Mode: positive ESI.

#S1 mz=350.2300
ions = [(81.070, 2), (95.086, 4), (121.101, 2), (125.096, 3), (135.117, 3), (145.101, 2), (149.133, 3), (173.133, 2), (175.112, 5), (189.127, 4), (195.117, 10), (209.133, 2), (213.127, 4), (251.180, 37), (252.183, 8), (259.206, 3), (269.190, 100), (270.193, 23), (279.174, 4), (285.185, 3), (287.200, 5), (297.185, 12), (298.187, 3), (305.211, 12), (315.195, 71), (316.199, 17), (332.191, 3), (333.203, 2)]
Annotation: Tentatively CC(C)(O)c1ccc2c(c1)C(O)CC1C(C)(C(=O)O)CCCC21C or a related isomer (C20H28O4, [M+NH4]+). RT = 240 s.
Peak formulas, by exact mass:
  m/z 175.112 C12H15O+
  m/z 251.180 C19H23+
  m/z 269.190 C19H25O+
  m/z 287.200 C19H27O2+
  m/z 297.185 C20H25O2+
  m/z 305.211 C19H29O3+
  m/z 315.195 C20H27O3+
Structure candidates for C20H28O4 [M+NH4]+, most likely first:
  0.28 CC(C)(O)c1ccc2c(c1)C(O)CC1C(C)(C(=O)O)CCCC21C
  0.12 CC(CO)c1ccc2c(c1)C(O)CC1C(C)(C(=O)O)CCCC21C
  0.05 1beta,7beta-Dihydroxydehydroabietic acid, CC(C)c1ccc2c(c1)C(O)CC1C(C)(C(=O)O)CCC(O)C21C
  0.03 CC(C)(O)c1ccc2c(c1)CCC1C(C)(C(=O)O)CCC(O)C21C
  0.03 CC(O)(CO)c1ccc2c(c1)CCC1C(C)(C(=O)O)CCCC21C
  0.49 none of these

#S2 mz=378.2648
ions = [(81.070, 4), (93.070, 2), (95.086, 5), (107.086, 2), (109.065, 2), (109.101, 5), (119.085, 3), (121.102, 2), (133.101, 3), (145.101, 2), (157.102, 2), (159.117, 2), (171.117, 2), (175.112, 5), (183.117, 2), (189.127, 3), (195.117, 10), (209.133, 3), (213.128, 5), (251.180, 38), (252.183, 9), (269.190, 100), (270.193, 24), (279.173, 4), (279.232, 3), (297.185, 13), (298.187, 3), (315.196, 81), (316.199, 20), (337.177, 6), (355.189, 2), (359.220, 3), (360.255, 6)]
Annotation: Ion C22H36NO4+, likely [M+NH4]+ of C22H32O4; structure open. Class: Prenol lipids. RT = 241 s.
Peak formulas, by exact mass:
  m/z 81.070 C6H9+
  m/z 95.086 C7H11+
  m/z 109.101 C8H13+
  m/z 175.112 C12H15O+
  m/z 195.117 C15H15+
  m/z 251.180 C19H23+
  m/z 269.190 C19H25O+
  m/z 279.173 C20H23O+
  m/z 297.185 C20H25O2+
  m/z 315.196 C20H27O3+
  m/z 360.255 C22H34NO3+

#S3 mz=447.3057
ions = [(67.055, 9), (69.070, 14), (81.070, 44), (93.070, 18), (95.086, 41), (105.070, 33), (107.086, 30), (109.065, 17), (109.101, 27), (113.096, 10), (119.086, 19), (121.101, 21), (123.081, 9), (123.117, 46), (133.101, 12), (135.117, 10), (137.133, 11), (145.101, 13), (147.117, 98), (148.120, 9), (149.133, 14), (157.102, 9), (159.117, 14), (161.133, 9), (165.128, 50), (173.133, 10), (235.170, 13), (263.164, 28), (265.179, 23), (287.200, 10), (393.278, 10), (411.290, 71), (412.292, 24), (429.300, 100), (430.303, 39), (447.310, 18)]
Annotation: By mass alone: 173.133 C13H17+, 161.133 C12H17+, 159.117 C12H15+, 157.102 C12H13+, 149.133 C11H17+, 147.117 C11H15+, 145.101 C11H13+, 137.133 C10H17+, 135.117 C10H15+, 133.101 C10H13+, 123.117 C9H15+, 123.081 C8H11O+, 121.101 C9H13+, 119.086 C9H11+, 109.101 C8H13+, 107.086 C8H11+, 105.070 C8H9+, 95.086 C7H11+, 93.070 C7H9+, 81.070 C6H9+, 69.070 C5H9+, 67.055 C5H7+. No confident formula. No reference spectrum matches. RT = 241 s

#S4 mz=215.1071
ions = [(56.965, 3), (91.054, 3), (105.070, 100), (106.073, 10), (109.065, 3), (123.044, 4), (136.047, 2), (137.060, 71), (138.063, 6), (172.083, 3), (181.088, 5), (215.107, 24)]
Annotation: Tentatively Dihydropinosylvin, Oc1cc(O)cc(CCc2ccccc2)c1 or a related isomer (C14H14O2, [M+H]+). Class: Stilbenes. RT = 241 s.
Peak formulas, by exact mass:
  m/z 105.070 C8H9+
  m/z 137.060 C8H9O2+
  m/z 215.107 C14H15O2+ (precursor)
Structure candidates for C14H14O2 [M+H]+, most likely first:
  0.30 Phenylethyl resorcinol, CC(c1ccccc1)c1ccc(O)cc1O
  0.15 Dihydropinosylvin, Oc1cc(O)cc(CCc2ccccc2)c1
  0.05 2-(1-phenylethyl)benzene-1,3-diol, CC(c1ccccc1)c1c(O)cccc1O
  0.50 none of these

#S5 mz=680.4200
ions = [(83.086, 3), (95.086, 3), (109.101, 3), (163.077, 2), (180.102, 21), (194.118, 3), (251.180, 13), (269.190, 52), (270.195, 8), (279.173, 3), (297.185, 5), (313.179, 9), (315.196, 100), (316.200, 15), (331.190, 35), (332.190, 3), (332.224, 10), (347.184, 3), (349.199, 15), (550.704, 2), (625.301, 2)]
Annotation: Best ion formula, uncertain: C40H58NO8+. RT = 241 s.
Peak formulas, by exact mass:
  m/z 180.102 C10H14NO2+
  m/z 251.180 C19H23+
  m/z 269.190 C19H25O+
  m/z 297.185 C20H25O2+
  m/z 313.179 C20H25O3+
  m/z 315.196 C20H27O3+
  m/z 331.190 C20H27O4+
  m/z 332.224 C20H30NO3+

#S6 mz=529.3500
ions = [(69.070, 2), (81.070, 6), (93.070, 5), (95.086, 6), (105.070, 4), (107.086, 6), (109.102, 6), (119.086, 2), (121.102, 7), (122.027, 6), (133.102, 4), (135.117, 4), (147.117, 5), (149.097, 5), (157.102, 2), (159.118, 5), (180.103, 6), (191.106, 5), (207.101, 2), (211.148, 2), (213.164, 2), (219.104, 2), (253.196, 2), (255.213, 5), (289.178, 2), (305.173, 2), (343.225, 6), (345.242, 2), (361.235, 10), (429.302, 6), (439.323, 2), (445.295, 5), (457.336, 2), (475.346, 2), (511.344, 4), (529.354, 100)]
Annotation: Ion C30H50NaO6+, likely [M+Na]+ of C30H50O6; structure open. This scan alone may not settle the call. RT = 242 s.
Peak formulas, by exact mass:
  m/z 69.070 C5H9+
  m/z 81.070 C6H9+
  m/z 93.070 C7H9+
  m/z 95.086 C7H11+
  m/z 105.070 C8H9+
  m/z 107.086 C8H11+
  m/z 109.102 C8H13+
  m/z 119.086 C9H11+
  m/z 121.102 C9H13+
  m/z 133.102 C10H13+
  m/z 135.117 C10H15+
  m/z 147.117 C11H15+
  m/z 149.097 C10H13O+
  m/z 157.102 C12H13+
  m/z 159.118 C12H15+
  m/z 191.106 C12H15O2+
  m/z 211.148 C16H19+
  m/z 213.164 C16H21+
  m/z 253.196 C19H25+
  m/z 361.235 C20H34NaO4+
  m/z 429.302 C27H41O4+
  m/z 439.323 C29H43O3+
  m/z 529.354 C30H50NaO6+ (precursor)

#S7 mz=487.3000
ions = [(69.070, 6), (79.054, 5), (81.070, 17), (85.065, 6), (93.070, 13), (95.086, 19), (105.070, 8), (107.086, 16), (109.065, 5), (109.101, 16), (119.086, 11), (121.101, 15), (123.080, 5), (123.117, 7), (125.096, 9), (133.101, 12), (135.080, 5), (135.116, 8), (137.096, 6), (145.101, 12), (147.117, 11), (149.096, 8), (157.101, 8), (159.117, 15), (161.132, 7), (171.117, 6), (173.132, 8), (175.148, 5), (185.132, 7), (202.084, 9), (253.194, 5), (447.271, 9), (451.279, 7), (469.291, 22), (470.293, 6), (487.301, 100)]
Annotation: Ion C27H44NaO6+, likely [M+Na]+ of C27H44O6; structure open. This scan alone may not settle the call. RT = 243 s.
Peak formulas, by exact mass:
  m/z 69.070 C5H9+
  m/z 79.054 C6H7+
  m/z 81.070 C6H9+
  m/z 85.065 C5H9O+
  m/z 93.070 C7H9+
  m/z 95.086 C7H11+
  m/z 105.070 C8H9+
  m/z 107.086 C8H11+
  m/z 109.065 C7H9O+
  m/z 109.101 C8H13+
  m/z 119.086 C9H11+
  m/z 121.101 C9H13+
  m/z 123.080 C8H11O+
  m/z 123.117 C9H15+
  m/z 125.096 C8H13O+
  m/z 133.101 C10H13+
  m/z 135.080 C9H11O+
  m/z 135.116 C10H15+
  m/z 137.096 C9H13O+
  m/z 145.101 C11H13+
  m/z 147.117 C11H15+
  m/z 149.096 C10H13O+
  m/z 157.101 C12H13+
  m/z 159.117 C12H15+
  m/z 161.132 C12H17+
  m/z 171.117 C13H15+
  m/z 173.132 C13H17+
  m/z 175.148 C13H19+
  m/z 185.132 C14H17+
  m/z 447.271 C24H40NaO6+
  m/z 469.291 C27H42NaO5+
  m/z 487.301 C27H44NaO6+ (precursor)
Structure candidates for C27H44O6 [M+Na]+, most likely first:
  0.11 Ecdysone, CC(C(O)CCC(C)(C)O)C1CCC2(O)C3=CC(=O)C4CC(O)C(O)CC4(C)C3CCC12C
  0.08 CC(C)(O)CCC(O)C(C)(O)C1CCC2C3=CC(=O)C4CC(O)C(O)CC4(C)C3CCC21C
  0.04 Ponasterone A, CC(C)CCC(O)C(C)(O)C1CCC2(O)C3=CC(=O)C4CC(O)C(O)CC4(C)C3CCC12C
  0.03 Alliogenin, CC1CCC2(OC1)OC1CC3C4CC(O)C5(O)CC(O)C(O)CC5(C)C4CCC3(C)C1C2C
  0.74 none of these

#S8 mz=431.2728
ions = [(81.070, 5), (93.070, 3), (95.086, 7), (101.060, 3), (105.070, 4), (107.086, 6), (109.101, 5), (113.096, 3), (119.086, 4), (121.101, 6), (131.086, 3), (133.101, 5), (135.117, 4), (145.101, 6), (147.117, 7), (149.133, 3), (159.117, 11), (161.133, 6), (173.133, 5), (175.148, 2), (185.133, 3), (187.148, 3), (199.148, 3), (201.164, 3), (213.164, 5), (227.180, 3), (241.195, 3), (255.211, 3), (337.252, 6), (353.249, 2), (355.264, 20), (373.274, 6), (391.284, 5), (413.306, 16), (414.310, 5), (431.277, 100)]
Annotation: By mass alone: 173.133 C13H17+, 161.133 C12H17+, 159.117 C12H15+, 149.133 C11H17+, 147.117 C11H15+, 145.101 C11H13+, 135.117 C10H15+, 133.101 C10H13+, 131.086 C10H11+, 121.101 C9H13+, 119.086 C9H11+, 109.101 C8H13+, 107.086 C8H11+, 105.070 C8H9+, 95.086 C7H11+, 93.070 C7H9+, 81.070 C6H9+. No confident formula. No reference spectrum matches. RT = 243 s

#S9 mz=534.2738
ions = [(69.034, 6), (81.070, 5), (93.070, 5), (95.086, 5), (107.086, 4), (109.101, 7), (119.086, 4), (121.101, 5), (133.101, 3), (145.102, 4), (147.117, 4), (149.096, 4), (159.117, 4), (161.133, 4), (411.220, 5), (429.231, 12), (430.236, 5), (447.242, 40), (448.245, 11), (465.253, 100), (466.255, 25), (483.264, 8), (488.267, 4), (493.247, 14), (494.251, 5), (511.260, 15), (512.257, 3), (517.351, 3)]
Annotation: By mass alone: 121.101 C9H13+, 109.101 C8H13+, 95.086 C7H11+, 81.070 C6H9+. Formula candidates: C25H44NO9S+ (91% of fragment height). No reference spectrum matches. RT = 244 s

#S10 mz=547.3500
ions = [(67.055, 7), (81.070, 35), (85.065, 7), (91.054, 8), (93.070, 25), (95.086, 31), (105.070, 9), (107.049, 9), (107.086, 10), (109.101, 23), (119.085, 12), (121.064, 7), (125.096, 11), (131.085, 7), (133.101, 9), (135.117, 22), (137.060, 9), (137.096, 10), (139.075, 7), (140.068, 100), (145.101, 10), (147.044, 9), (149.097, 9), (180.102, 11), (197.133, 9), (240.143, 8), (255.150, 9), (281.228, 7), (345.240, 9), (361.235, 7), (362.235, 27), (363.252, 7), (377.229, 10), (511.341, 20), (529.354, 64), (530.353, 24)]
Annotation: By mass alone: 149.097 C10H13O+, 145.101 C11H13+, 135.117 C10H15+, 133.101 C10H13+, 131.085 C10H11+, 119.085 C9H11+, 109.101 C8H13+, 107.086 C8H11+, 105.070 C8H9+, 95.086 C7H11+, 93.070 C7H9+, 91.054 C7H7+, 81.070 C6H9+, 67.055 C5H7+. No confident formula. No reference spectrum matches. RT = 244 s

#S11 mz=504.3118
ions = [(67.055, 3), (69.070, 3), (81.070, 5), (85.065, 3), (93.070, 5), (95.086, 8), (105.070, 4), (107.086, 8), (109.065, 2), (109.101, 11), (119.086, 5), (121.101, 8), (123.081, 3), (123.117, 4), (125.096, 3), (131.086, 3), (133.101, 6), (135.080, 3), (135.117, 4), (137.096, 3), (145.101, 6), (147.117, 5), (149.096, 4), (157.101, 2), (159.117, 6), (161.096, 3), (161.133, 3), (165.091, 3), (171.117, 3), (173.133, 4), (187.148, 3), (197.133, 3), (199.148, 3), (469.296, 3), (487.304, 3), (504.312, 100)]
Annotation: By mass alone: 173.133 C13H17+, 171.117 C13H15+, 161.133 C12H17+, 159.117 C12H15+, 157.101 C12H13+, 147.117 C11H15+, 145.101 C11H13+, 135.117 C10H15+, 133.101 C10H13+, 131.086 C10H11+, 123.117 C9H15+, 121.101 C9H13+, 119.086 C9H11+, 109.101 C8H13+, 107.086 C8H11+, 105.070 C8H9+, 95.086 C7H11+, 93.070 C7H9+, 81.070 C6H9+, 69.070 C5H9+, 67.055 C5H7+. Formula candidates: C32H42NO4+ (96% of fragment height). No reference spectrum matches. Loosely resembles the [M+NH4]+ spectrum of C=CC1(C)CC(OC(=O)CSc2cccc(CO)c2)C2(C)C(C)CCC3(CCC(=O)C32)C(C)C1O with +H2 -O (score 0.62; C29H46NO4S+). RT = 247 s

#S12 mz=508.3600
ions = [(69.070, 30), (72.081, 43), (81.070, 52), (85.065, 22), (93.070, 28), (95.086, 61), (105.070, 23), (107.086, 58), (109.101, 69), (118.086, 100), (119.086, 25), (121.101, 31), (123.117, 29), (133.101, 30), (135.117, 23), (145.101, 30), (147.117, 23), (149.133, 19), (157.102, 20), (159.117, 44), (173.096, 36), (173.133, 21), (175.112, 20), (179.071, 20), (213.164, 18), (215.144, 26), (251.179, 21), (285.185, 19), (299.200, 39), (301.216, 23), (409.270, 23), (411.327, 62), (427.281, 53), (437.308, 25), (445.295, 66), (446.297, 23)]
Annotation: Best ion formula, uncertain: C29H50NO6+. RT = 247 s.
Peak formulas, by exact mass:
  m/z 69.070 C5H9+
  m/z 81.070 C6H9+
  m/z 85.065 C5H9O+
  m/z 93.070 C7H9+
  m/z 95.086 C7H11+
  m/z 105.070 C8H9+
  m/z 107.086 C8H11+
  m/z 109.101 C8H13+
  m/z 119.086 C9H11+
  m/z 121.101 C9H13+
  m/z 123.117 C9H15+
  m/z 133.101 C10H13+
  m/z 135.117 C10H15+
  m/z 145.101 C11H13+
  m/z 147.117 C11H15+
  m/z 149.133 C11H17+
  m/z 157.102 C12H13+
  m/z 159.117 C12H15+
  m/z 173.096 C12H13O+
  m/z 173.133 C13H17+
  m/z 175.112 C12H15O+
  m/z 179.071 C10H11O3+
  m/z 213.164 C16H21+
  m/z 215.144 C15H19O+
  m/z 251.179 C19H23+
  m/z 301.216 C20H29O2+
  m/z 411.327 C28H43O2+
  m/z 437.308 C29H41O3+
  m/z 445.295 C27H41O5+

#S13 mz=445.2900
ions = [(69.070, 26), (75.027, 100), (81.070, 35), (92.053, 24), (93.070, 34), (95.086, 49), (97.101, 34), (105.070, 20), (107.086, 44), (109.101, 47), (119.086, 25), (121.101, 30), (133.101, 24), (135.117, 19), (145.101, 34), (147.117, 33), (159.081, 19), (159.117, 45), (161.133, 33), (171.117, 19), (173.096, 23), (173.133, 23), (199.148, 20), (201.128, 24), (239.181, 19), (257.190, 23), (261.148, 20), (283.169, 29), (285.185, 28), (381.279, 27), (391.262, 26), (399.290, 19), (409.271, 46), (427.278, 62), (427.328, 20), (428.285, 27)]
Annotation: Mass differences fit 2 H2O to 409.271. By mass alone: 173.133 C13H17+, 171.117 C13H15+, 161.133 C12H17+, 159.117 C12H15+, 147.117 C11H15+, 145.101 C11H13+, 135.117 C10H15+, 133.101 C10H13+, 121.101 C9H13+, 119.086 C9H11+, 109.101 C8H13+, 107.086 C8H11+, 105.070 C8H9+, 97.101 C7H13+, 95.086 C7H11+, 93.070 C7H9+, 81.070 C6H9+, 69.070 C5H9+. No confident formula. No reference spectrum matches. RT = 247 s

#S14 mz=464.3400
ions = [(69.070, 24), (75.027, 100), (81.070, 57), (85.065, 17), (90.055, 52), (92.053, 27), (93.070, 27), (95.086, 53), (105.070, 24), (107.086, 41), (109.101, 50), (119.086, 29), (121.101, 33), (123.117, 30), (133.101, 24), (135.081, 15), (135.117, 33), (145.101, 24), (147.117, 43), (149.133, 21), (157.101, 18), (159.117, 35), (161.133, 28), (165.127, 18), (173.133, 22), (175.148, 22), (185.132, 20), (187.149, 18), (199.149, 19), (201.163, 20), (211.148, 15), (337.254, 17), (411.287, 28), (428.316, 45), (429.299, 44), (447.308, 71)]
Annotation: Best ion formula, uncertain: C27H46NO5+. Another ion of the same compound would help confirm this. RT = 248 s.
Peak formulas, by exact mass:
  m/z 69.070 C5H9+
  m/z 81.070 C6H9+
  m/z 85.065 C5H9O+
  m/z 93.070 C7H9+
  m/z 95.086 C7H11+
  m/z 105.070 C8H9+
  m/z 107.086 C8H11+
  m/z 109.101 C8H13+
  m/z 119.086 C9H11+
  m/z 121.101 C9H13+
  m/z 123.117 C9H15+
  m/z 133.101 C10H13+
  m/z 135.081 C9H11O+
  m/z 135.117 C10H15+
  m/z 145.101 C11H13+
  m/z 147.117 C11H15+
  m/z 149.133 C11H17+
  m/z 157.101 C12H13+
  m/z 159.117 C12H15+
  m/z 161.133 C12H17+
  m/z 165.127 C11H17O+
  m/z 173.133 C13H17+
  m/z 175.148 C13H19+
  m/z 185.132 C14H17+
  m/z 187.149 C14H19+
  m/z 199.149 C15H19+
  m/z 201.163 C15H21+
  m/z 211.148 C16H19+
  m/z 337.254 C24H33O+
  m/z 411.287 C27H39O3+
  m/z 428.316 C27H42NO3+
  m/z 429.299 C27H41O4+
  m/z 447.308 C27H43O5+

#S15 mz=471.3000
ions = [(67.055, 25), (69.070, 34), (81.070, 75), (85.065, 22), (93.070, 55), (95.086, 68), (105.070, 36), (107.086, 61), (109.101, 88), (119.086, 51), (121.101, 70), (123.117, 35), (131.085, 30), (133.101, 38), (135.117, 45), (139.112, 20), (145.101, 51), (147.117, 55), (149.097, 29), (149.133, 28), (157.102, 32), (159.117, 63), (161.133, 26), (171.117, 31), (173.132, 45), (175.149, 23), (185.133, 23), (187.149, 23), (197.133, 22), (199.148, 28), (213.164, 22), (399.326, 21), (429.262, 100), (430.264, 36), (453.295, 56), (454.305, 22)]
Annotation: By mass alone: 173.132 C13H17+, 171.117 C13H15+, 161.133 C12H17+, 159.117 C12H15+, 157.102 C12H13+, 149.133 C11H17+, 149.097 C10H13O+, 147.117 C11H15+, 145.101 C11H13+, 135.117 C10H15+, 133.101 C10H13+, 131.085 C10H11+, 123.117 C9H15+, 121.101 C9H13+, 119.086 C9H11+, 109.101 C8H13+, 107.086 C8H11+, 105.070 C8H9+, 95.086 C7H11+, 93.070 C7H9+, 81.070 C6H9+, 69.070 C5H9+, 67.055 C5H7+. No confident formula. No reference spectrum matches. RT = 249 s

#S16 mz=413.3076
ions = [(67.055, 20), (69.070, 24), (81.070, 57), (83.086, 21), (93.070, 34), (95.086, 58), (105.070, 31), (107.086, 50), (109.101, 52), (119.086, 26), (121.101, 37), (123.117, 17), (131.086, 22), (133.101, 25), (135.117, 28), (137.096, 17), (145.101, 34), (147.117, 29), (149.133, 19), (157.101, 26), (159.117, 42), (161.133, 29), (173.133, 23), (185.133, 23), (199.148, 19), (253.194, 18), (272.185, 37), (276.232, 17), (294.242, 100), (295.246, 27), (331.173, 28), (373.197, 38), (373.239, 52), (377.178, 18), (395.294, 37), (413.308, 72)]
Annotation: The ion is C27H41O3+. RT = 250 s.
Peak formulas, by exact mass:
  m/z 67.055 C5H7+
  m/z 69.070 C5H9+
  m/z 81.070 C6H9+
  m/z 83.086 C6H11+
  m/z 93.070 C7H9+
  m/z 95.086 C7H11+
  m/z 105.070 C8H9+
  m/z 107.086 C8H11+
  m/z 109.101 C8H13+
  m/z 119.086 C9H11+
  m/z 121.101 C9H13+
  m/z 123.117 C9H15+
  m/z 131.086 C10H11+
  m/z 133.101 C10H13+
  m/z 135.117 C10H15+
  m/z 137.096 C9H13O+
  m/z 145.101 C11H13+
  m/z 147.117 C11H15+
  m/z 149.133 C11H17+
  m/z 157.101 C12H13+
  m/z 159.117 C12H15+
  m/z 161.133 C12H17+
  m/z 173.133 C13H17+
  m/z 185.133 C14H17+
  m/z 199.148 C15H19+
  m/z 253.194 C19H25+
  m/z 395.294 C27H39O2+
  m/z 413.308 C27H41O3+ (precursor)
Structure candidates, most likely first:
  0.06 Calcipotriol, C=C1C(=CC=C2CCCC3(C)C2CCC3C(C)C=CC(O)C2CC2)CC(O)CC1O as [M+H]+
  0.05 CC(CCC(O)C(C)C(=O)O)C1CCC2C3C(O)C=C4CC(O)CCC4(C)C3CCC12C as [M+H-2H2O]+
  0.04 CC(CCCC(C)(O)C(=O)O)C1CCC2C3C(O)C=C4CC(O)CCC4(C)C3CCC12C as [M+H-2H2O]+
  0.03 CC(CCC(O)(O)C(C)C(=O)O)C1CCC2C3CC=C4CC(O)CCC4(C)C3CCC12C as [M+H-2H2O]+
  0.82 none of these

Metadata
Source: Rattus norvegicus
MS platform: Q Exactive
Run details: material: feces
Study: ONR RatStudy
Keywords: Sleep Deprivation
